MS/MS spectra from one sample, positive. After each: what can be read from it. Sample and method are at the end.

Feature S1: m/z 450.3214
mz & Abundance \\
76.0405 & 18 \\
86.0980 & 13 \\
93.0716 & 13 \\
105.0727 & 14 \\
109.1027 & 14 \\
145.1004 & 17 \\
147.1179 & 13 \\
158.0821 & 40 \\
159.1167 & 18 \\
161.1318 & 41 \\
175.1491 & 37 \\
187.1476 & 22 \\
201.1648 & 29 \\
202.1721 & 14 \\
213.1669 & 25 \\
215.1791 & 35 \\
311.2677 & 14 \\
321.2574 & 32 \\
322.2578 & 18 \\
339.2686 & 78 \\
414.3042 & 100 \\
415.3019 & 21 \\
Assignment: The ion is C26H44NO5+. Likely class: Steroids and steroid derivatives. Confidence 1.00. It comes off at 5.1 min.
Peak formulas, by exact mass: m/z 145.1004 C11H13+; m/z 158.0821 C7H12NO3+; m/z 159.1167 C12H15+; m/z 161.1318 C12H17+; m/z 175.1491 C13H19+; m/z 187.1476 C14H19+; m/z 201.1648 C15H21+; m/z 202.1721 C15H22+•; m/z 215.1791 C16H23+; m/z 321.2574 C24H33+; m/z 322.2578 C16H36NO5+; m/z 339.2686 C24H35O+

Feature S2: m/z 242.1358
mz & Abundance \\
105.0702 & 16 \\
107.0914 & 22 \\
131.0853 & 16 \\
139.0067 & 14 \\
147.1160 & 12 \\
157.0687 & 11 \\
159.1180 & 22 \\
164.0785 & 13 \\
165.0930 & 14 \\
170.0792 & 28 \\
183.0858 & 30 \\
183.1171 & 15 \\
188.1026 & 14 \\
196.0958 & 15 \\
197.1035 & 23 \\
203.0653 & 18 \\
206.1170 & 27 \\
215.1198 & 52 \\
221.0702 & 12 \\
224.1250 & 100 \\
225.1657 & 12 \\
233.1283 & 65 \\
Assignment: Neutral losses: H2O to 224.1250. It comes off at 4.9 min.

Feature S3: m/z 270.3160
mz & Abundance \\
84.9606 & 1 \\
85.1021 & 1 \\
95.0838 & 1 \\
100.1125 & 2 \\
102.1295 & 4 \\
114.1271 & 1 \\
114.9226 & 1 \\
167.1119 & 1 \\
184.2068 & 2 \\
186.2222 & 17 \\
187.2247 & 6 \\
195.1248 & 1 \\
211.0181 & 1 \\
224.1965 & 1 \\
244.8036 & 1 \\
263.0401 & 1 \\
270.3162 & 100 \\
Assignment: The ion is C18H40N+. Likely class: Organonitrogen compounds. This scan alone may not settle the call. Confidence 0.98. It comes off at 5.4 min.
Peak formulas, by exact mass: m/z 85.1021 C6H13+; m/z 100.1125 C6H14N+; m/z 114.1271 C7H16N+; m/z 184.2068 C12H26N+; m/z 186.2222 C12H28N+; m/z 270.3162 C18H40N+ (precursor)

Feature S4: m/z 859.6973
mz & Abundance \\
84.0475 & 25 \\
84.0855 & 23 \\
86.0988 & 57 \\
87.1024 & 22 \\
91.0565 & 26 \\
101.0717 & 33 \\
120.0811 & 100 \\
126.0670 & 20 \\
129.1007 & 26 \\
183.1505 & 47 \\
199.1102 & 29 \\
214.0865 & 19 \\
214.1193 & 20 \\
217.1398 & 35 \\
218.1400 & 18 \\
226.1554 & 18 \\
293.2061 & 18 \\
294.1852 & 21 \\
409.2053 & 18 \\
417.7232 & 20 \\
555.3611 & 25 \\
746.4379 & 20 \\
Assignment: Small ions: 120.0811 C8H10N+, 101.0717 C4H9N2O+. Possible markers: 120.0811 (phenylalanine immonium). It comes off at 4.6 min.

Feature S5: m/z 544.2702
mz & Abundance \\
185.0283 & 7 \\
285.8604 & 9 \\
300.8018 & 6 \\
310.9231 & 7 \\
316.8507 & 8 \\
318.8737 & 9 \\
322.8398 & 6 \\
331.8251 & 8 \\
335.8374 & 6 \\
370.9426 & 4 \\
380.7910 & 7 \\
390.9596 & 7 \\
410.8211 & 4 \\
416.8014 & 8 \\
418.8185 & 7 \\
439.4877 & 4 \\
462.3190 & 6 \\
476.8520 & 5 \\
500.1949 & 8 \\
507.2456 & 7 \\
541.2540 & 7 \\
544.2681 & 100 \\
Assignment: Ion formula probably C31H39NNaO6+. This scan alone may not settle the call. It comes off at 4.7 min.

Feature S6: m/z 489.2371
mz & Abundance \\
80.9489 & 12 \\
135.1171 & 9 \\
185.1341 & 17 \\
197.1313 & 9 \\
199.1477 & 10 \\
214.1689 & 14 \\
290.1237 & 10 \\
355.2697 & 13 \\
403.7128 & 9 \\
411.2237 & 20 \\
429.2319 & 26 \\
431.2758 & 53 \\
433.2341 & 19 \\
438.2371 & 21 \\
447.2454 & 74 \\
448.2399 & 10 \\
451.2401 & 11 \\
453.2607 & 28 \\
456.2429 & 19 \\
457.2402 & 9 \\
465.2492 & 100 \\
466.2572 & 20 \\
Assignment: Neutral losses: HCl to 453.2607. Small ions: 135.1171 C10H15+. It comes off at 5.0 min.

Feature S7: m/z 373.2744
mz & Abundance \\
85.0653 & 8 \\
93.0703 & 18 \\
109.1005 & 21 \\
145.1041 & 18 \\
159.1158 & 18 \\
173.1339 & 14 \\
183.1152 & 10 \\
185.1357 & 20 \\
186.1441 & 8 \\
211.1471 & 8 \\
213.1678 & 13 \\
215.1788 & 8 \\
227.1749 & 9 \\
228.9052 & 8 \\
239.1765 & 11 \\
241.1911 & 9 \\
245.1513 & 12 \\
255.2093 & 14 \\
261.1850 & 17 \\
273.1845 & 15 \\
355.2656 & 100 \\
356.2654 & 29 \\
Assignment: The ion is C24H37O3+. It comes off at 4.8 min.

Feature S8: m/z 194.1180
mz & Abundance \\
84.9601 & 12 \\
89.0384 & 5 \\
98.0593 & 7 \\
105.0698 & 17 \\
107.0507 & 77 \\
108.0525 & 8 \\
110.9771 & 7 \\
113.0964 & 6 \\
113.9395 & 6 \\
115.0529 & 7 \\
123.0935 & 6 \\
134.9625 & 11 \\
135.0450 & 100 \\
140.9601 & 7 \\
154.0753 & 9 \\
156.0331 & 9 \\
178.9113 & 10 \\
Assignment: The ion is C11H16NO2+. This scan alone may not settle the call. Confidence 0.95. It comes off at 5.2 min.
Peak formulas, by exact mass: m/z 89.0384 C7H5+; m/z 98.0593 C5H8NO+; m/z 105.0698 C8H9+; m/z 113.0964 C7H13O+; m/z 135.0450 C8H7O2+

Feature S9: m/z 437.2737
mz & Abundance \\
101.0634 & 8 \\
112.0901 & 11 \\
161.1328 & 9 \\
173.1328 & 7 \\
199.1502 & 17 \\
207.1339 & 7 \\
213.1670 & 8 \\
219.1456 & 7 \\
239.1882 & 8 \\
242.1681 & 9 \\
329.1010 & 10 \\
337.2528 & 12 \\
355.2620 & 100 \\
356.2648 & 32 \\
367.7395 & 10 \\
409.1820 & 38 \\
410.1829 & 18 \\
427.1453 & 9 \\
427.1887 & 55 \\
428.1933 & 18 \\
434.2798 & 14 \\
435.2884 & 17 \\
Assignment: Ion formula probably C25H41O4S+. This scan alone may not settle the call. Much of the strong signal is not assigned to this ion. It comes off at 4.9 min.

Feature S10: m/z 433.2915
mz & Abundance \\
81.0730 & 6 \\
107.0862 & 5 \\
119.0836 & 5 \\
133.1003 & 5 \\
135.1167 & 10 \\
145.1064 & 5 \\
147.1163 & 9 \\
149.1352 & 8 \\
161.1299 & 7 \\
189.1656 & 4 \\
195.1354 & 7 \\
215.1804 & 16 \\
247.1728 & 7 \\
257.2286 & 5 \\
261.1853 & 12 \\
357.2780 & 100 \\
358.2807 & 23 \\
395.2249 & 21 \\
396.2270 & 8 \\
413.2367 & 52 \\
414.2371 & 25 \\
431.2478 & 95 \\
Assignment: The ion is C24H42NaO5+. Another ion of the same compound would help confirm this. Much of the strong signal is not assigned to this ion. It comes off at 6.0 min.

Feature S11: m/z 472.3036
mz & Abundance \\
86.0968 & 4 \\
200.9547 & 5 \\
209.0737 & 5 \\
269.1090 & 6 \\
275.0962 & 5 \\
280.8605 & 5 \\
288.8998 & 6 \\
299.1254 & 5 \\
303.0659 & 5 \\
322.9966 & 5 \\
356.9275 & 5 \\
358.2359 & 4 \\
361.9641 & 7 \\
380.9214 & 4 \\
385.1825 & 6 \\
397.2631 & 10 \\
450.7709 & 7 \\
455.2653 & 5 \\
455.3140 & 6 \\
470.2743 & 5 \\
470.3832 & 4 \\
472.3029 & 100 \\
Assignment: The ion is C26H43NNaO5+. This scan alone may not settle the call. It comes off at 5.1 min.

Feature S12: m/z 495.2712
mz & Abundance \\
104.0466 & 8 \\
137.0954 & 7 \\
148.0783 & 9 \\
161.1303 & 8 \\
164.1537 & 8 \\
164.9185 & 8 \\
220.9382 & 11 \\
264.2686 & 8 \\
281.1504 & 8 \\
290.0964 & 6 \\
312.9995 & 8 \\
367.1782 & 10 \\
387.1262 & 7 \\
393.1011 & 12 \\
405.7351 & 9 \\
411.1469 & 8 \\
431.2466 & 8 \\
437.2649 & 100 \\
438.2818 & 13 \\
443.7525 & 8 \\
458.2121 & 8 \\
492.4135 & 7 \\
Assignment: Ion formula probably C28H40NaO6+. Confidence 0.59. It comes off at 6.0 min.
Peak formulas, by exact mass: m/z 137.0954 C9H13O+; m/z 281.1504 C17H22NaO2+; m/z 437.2649 C26H38NaO4+

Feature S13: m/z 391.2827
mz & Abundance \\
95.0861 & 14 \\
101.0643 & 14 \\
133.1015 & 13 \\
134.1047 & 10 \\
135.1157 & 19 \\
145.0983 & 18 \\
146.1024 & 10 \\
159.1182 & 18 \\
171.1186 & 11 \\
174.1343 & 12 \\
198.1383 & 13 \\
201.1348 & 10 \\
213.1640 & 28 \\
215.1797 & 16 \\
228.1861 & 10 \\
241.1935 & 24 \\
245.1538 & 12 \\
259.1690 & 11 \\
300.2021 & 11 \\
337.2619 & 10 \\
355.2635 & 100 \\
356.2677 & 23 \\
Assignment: Ion formula probably C24H39O4+. Likely class: Steroids and steroid derivatives. Confidence 0.83. It comes off at 4.8 min.
Peak formulas, by exact mass: m/z 95.0861 C7H11+; m/z 133.1015 C10H13+; m/z 213.1640 C16H21+; m/z 215.1797 C16H23+; m/z 228.1861 C17H24+•; m/z 245.1538 C16H21O2+; m/z 259.1690 C17H23O2+; m/z 355.2635 C24H35O2+

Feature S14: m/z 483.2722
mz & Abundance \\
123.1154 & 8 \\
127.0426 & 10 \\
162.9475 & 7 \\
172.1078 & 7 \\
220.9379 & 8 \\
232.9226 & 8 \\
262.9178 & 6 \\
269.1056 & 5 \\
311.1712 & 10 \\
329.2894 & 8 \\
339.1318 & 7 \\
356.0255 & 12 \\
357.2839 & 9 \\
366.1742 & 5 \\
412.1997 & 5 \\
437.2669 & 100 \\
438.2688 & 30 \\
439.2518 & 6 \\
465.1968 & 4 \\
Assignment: Neutral losses: CH2O2 to 437.2669. Small ions: 172.1078 C7H14N3O2+. It comes off at 5.9 min.

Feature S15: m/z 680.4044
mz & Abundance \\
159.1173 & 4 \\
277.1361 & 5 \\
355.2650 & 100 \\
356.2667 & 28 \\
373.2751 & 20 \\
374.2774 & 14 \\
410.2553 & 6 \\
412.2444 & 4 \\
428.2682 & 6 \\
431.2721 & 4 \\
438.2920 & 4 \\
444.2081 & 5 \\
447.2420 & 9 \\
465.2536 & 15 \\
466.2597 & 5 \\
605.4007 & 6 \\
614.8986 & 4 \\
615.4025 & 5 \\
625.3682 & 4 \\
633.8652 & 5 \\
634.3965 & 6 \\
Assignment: Ion formula probably C36H58NO11+. This scan alone may not settle the call. Confidence 0.70. It comes off at 4.9 min.
Peak formulas, by exact mass: m/z 159.1173 C12H15+; m/z 355.2650 C24H35O2+; m/z 373.2751 C24H37O3+; m/z 410.2553 C22H36NO6+; m/z 634.3965 C35H56NO9+

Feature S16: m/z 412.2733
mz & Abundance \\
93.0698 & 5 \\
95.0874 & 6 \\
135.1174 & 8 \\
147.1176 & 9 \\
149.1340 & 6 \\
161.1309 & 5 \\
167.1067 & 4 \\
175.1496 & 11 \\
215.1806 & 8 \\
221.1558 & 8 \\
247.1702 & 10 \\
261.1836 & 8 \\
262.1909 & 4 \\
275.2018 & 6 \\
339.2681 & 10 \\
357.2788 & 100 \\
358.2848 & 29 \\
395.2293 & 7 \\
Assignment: Small ions: 147.1176 C11H15+, 135.1174 C10H15+, 93.0698 C7H9+. It comes off at 6.0 min.

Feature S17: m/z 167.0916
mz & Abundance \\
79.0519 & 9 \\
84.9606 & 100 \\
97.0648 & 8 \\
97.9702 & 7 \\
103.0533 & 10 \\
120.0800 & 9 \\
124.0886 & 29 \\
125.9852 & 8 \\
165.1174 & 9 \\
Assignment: Small ions: 120.0800 C8H10N+. It comes off at 5.4 min.

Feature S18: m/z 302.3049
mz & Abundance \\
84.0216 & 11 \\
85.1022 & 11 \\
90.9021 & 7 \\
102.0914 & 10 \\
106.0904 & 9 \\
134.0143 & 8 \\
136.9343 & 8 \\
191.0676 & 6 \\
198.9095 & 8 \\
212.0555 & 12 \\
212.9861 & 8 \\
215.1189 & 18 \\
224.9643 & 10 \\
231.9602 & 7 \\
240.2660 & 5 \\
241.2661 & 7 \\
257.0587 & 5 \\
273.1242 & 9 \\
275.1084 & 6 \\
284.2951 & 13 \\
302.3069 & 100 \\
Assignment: Ion formula probably C18H40NO2+. It comes off at 5.1 min.

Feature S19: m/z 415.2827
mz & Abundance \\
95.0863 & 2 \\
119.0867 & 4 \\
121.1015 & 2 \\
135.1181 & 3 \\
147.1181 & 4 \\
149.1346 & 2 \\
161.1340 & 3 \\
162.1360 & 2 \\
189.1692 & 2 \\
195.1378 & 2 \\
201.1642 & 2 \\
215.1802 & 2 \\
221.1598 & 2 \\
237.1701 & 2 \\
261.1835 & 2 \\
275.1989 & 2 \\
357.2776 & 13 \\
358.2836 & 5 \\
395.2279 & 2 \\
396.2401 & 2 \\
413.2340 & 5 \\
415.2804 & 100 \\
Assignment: Likely Deoxycholic acid, CC(CCC(=O)O)C1CCC2C3CCC4CC(O)CCC4(C)C3CC(O)C12C or a close isomer (C24H40O4, [M+Na]+). Likely class: Steroids and steroid derivatives. This scan alone may not settle the call. Confidence 0.80. It comes off at 5.9 min.
Peak formulas, by exact mass: m/z 95.0863 C7H11+; m/z 121.1015 C9H13+; m/z 195.1378 C12H19O2+; m/z 201.1642 C15H21+; m/z 215.1802 C16H23+; m/z 415.2804 C24H40NaO4+ (precursor)
Structure candidates for C24H40O4 [M+Na]+, most likely first: Deoxycholic acid, CC(CCC(=O)O)C1CCC2C3CCC4CC(O)CCC4(C)C3CC(O)C12C: 43%; CC(CCC(=O)O)C1CCC2C3CCC4CC(O)CCC4(C)C3C(O)CC12C: 8%; CC(CCC(=O)O)C1CC(O)C2C3CCC4CC(O)CCC4(C)C3CCC12C: 6%; 3beta,4beta-Dihydroxy-5beta-cholan-24-oic acid, CC(CCC(=O)O)C1CCC2C3CCC4C(O)C(O)CCC4(C)C3CCC12C: 5%; CC(CCC(=O)O)C1CCC2C3CCC4(O)CC(O)CCC4(C)C3CCC12C: 5%; something else: 33%

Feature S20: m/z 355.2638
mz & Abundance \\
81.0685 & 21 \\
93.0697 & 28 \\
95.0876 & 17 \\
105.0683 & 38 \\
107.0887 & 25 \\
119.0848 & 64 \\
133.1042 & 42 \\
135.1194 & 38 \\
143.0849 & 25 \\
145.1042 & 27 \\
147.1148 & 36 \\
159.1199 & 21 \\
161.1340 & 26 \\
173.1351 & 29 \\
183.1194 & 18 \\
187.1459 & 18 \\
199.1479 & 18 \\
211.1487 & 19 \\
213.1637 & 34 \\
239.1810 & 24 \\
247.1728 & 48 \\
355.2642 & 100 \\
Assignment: The ion is C24H35O2+. Much of the strong signal is not assigned to this ion. It comes off at 4.8 min.

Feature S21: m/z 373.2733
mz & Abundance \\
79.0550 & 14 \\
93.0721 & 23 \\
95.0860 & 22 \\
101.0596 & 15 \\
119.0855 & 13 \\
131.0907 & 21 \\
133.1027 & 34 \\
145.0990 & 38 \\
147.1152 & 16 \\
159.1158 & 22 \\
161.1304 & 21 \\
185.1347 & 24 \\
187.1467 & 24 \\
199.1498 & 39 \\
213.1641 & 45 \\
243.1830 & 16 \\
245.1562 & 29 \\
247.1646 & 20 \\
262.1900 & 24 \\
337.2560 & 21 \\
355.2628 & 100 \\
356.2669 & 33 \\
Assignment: The ion is C24H37O3+. It comes off at 5.7 min.

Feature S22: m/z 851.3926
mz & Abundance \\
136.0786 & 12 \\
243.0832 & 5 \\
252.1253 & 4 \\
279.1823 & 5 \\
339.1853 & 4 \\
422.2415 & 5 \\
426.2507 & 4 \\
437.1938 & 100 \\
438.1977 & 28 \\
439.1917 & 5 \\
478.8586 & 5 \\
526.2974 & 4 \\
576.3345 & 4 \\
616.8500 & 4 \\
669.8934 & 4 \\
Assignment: Ion formula probably C48H60NaO12+. This scan alone may not settle the call. Confidence 0.71. It comes off at 5.5 min.
Peak formulas, by exact mass: m/z 243.0832 C9H16NaO6+

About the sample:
Instrument: maXis
Sample: method: polar C18 reverse phase, positive ESI, maXis Q-ToF; medium: fecal culture medium with bile salts; run type: medium control; time: 72 h anaerobic incubation; strain: Enterococcus faecium ERV102; extract: methanol
Dataset: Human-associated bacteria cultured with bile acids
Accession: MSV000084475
